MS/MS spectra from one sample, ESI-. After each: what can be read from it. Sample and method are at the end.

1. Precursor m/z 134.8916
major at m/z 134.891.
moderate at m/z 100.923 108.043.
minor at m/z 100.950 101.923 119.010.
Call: Reads as inorganic or metal-containing ion. A better scan would help confirm this. tR 1054 s. Energy setting: 8.

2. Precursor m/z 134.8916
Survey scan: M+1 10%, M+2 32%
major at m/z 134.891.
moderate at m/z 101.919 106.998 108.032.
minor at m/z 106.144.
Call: Reads as inorganic or metal-containing ion. A better scan would help confirm this. tR 1074 s. Energy setting: 8.

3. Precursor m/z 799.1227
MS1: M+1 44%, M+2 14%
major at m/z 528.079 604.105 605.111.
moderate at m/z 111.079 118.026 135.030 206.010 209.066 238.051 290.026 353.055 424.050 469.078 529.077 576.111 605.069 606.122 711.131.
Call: No annotation. tR 1107 s. Energy setting: 61.

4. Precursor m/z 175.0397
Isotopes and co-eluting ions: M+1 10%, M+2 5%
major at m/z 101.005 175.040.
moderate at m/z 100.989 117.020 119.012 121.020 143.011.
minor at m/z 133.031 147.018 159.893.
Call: Reads as calcium adduct ion (CaC4H11N2O3-). A better scan would help confirm this. tR 1131 s. Energy setting: 12.

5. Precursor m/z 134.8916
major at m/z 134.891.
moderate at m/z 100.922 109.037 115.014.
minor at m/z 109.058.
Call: Reads as inorganic or metal-containing ion. A better scan would help confirm this. tR 1142 s. Energy setting: 8.

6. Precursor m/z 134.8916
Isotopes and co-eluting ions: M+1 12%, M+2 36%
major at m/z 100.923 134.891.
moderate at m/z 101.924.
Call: Reads as inorganic or metal-containing ion. A better scan would help confirm this. tR 1154 s. Energy setting: 8.

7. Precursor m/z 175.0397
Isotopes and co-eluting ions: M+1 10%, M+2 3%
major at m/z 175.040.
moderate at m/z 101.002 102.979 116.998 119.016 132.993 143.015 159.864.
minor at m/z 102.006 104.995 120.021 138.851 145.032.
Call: Reads as calcium adduct ion (CaC4H11N2O3-). tR 1157 s. Energy setting: 12.

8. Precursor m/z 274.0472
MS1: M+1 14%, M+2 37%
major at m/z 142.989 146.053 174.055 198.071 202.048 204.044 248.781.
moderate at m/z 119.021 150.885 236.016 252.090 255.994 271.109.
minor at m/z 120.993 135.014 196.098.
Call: Candidate ion formulas, none certain: C10H13NO6P- (score 0.45, explains 34%); C11H13ClNO5- (score 0.40, explains 36%). tR 1165 s. Energy setting: 19.

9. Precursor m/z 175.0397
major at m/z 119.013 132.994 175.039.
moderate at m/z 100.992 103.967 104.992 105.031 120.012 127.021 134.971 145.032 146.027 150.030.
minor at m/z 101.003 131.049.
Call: Reads as calcium adduct ion (CaC4H11N2O3-). A better scan would help confirm this. tR 1168 s. Energy setting: 12.

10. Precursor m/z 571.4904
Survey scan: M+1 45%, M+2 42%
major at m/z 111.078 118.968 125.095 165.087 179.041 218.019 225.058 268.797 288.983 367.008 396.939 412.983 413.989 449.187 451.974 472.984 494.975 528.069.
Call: Tentative composition C34H67O6-. Some main peaks are unassigned, so the spectrum may be mixed. tR 1169 s. Energy setting: 43.

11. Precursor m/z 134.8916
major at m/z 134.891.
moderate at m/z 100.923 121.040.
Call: Reads as inorganic or metal-containing ion. A better scan would help confirm this. tR 1176 s. Energy setting: 8.

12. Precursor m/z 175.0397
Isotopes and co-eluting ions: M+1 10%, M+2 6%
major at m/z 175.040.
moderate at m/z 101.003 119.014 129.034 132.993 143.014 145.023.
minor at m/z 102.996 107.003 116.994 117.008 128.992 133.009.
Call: Reads as calcium adduct ion (CaC4H11N2O3-). tR 1178 s. Energy setting: 12.

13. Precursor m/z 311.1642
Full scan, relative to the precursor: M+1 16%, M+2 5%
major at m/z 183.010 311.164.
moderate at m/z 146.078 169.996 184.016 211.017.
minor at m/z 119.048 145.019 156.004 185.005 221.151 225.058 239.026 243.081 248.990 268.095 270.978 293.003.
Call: Composition C20H23O3-; not identified further. A better scan would help confirm this. tR 1180 s. Energy setting: 22.

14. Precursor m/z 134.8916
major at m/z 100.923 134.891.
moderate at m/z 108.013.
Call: Reads as inorganic or metal-containing ion. A better scan would help confirm this. tR 1190 s. Energy setting: 8.

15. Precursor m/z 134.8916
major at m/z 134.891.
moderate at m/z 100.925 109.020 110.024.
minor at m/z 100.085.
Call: Reads as inorganic or metal-containing ion. A better scan would help confirm this. tR 1200 s. Energy setting: 8.

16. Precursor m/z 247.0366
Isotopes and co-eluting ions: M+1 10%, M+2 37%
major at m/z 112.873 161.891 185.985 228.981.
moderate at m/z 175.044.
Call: Tentative composition C8H11N2O5S-. A better scan would help confirm this. Some main peaks are unassigned, so the spectrum may be mixed. tR 1202 s. Energy setting: 17.3.

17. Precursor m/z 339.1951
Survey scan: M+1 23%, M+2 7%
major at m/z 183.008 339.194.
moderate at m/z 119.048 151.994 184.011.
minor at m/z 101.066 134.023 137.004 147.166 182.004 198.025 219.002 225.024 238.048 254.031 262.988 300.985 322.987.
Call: Tentative composition C22H27O3-. tR 1204 s. Energy setting: 25.

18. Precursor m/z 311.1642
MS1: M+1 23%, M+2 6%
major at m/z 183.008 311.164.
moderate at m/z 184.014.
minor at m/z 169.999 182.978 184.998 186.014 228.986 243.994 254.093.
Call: Tentative composition C20H23O3-. A better scan would help confirm this. tR 1209 s. Energy setting: 22.

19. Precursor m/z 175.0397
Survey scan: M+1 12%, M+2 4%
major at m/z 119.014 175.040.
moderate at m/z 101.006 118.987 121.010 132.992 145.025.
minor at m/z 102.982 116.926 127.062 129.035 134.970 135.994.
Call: Tentative composition C10H7O3-. A better scan would help confirm this. tR 1210 s. Energy setting: 12.

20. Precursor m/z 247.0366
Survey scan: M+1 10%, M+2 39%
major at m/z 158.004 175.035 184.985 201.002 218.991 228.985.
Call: Tentative composition C8H11N2O5S-. A better scan would help confirm this. Some main peaks are unassigned, so the spectrum may be mixed. tR 1212 s. Energy setting: 17.3.

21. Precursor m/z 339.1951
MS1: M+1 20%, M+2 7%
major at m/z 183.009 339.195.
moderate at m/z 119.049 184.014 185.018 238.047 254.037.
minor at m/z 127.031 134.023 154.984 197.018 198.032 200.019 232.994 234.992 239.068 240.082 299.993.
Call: Tentative composition C22H27O3-. A better scan would help confirm this. tR 1213 s. Energy setting: 25.

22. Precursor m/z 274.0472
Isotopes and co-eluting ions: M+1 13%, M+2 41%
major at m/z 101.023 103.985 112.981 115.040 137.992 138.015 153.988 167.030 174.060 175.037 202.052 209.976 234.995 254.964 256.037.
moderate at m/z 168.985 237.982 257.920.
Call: Neutral losses: H2O to 256.037. Low-mass fragments fit 115.040 C5H7O3-, 101.023 C4H5O3-. tR 1217 s. Energy setting: 19.

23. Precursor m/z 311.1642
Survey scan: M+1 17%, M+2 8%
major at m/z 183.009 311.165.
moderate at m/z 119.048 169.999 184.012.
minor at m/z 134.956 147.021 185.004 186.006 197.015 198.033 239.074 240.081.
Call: Tentative composition C20H23O3-. A better scan would help confirm this. tR 1219 s. Energy setting: 22.

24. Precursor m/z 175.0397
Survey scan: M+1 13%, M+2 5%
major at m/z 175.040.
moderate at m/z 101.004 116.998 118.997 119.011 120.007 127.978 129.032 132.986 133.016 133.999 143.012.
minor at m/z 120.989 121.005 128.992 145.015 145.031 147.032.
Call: Tentative composition C10H7O3-. A better scan would help confirm this. tR 1220 s. Energy setting: 12.

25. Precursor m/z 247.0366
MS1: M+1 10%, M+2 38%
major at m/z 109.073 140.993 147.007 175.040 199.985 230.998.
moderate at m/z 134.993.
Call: Tentative composition C8H11N2O5S-. A better scan would help confirm this. Some main peaks are unassigned, so the spectrum may be mixed. tR 1221 s. Energy setting: 17.3.

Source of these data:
Sample origin: Homo sapiens
MS platform: Agilent 6550 QTOF
Material: follicular fluid
Method: HILIC negative mode
Clinical group: unexplained infertility
Sample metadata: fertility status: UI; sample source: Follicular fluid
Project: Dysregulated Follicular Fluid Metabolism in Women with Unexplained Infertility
